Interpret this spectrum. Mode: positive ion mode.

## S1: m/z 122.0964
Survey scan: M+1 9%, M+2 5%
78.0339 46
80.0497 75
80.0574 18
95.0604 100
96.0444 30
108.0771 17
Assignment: Precursor loses C3H6 to 80.0497. Fragment formulas: 80.0497 C5H6N+, 78.0339 C5H4N+. C8H12N+; most likely C8H11N as [M+H]+. No structure assigned. Some main peaks are unassigned, so the spectrum may be mixed. Retention 280 s. Energy setting: 53.

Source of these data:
MS platform: Thermo Q Exactive Orbitrap
Run type: blank
Project: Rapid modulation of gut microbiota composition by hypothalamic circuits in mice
